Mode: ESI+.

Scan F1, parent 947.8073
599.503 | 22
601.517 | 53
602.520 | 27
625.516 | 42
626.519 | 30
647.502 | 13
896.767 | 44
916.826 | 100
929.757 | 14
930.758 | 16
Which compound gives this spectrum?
Tentative composition C62H107O6+. (p = 0.74). Retention 614 s.
Peak assignments: 599.503: C39H67O4+ | 601.517: C39H69O4+ | 625.516: C41H69O4+ | 647.502: C43H67O4+ | 896.767: C61H100O4+•

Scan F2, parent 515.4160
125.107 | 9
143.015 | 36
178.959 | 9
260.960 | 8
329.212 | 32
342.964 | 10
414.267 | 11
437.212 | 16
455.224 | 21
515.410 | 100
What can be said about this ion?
Small ions: 125.107 C7H13N2+. Retention 839 s.

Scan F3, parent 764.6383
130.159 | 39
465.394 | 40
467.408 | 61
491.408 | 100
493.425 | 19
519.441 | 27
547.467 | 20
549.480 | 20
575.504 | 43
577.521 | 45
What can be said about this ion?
Small ions: 130.159 C8H20N+. Retention 582 s.

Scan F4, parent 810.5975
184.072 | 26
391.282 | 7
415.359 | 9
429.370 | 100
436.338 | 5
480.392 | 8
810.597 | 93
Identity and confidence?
A weak lead: PC 38:4, C46H84NO8P, [M+H]+. (p = 0.59). Retention 675 s.
Peak assignments: 184.072: C5H15NO4P+ | 391.282: C24H39O4+ | 415.359: C28H47O2+ | 429.370: C29H49O2+ | 810.597: C46H85NO8P+ precursor

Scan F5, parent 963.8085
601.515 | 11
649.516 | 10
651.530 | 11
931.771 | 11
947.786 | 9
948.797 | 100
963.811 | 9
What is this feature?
Tentative composition C61H107N2O6+. Another ion of the same compound would help confirm this. Retention 615 s.

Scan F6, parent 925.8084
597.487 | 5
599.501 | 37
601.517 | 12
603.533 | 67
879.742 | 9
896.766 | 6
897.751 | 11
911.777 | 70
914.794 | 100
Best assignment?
Tentative composition C59H106NO6+. The selected precursor is its M+1 isotope peak. Retention 604 s.

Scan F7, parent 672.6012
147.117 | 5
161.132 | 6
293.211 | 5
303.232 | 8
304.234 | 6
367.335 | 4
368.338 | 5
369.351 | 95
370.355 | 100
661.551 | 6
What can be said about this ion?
Small ions: 161.132 C12H17+, 147.117 C11H15+. Tentative formulas, best first: C42H78N3O3+ (88% of fragment height). Retention 557 s.

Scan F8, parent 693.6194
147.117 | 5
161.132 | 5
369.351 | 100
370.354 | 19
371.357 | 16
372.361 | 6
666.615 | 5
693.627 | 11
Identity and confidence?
Small ions: 161.132 C12H17+, 147.117 C11H15+. Retention 641 s.

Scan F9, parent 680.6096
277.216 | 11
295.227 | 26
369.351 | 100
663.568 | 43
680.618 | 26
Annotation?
Tentative formulas, best first: C42H83NO3P+ (100% of fragment height). Retention 567 s.

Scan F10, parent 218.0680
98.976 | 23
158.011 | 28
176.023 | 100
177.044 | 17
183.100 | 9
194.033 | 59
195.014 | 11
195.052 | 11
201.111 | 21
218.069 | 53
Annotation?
Reads as calcium adduct ion (CaC5H14N4O3+). (p = 0.59). Retention 939 s.

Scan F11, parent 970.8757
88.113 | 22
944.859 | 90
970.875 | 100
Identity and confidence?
Tentative composition C62H116NO6+. (p = 0.86). Retention 627 s.
Peak assignments: 944.859: C60H114NO6+ | 970.875: C62H116NO6+ precursor

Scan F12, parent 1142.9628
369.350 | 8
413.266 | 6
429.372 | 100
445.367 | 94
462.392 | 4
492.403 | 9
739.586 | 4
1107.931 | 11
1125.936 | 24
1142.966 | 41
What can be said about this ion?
Losses from the precursor: NH3 to 1125.936, H2O + NH3 to 1107.931. Retention 681 s.

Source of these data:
This injection: run type: pooled QC
Study: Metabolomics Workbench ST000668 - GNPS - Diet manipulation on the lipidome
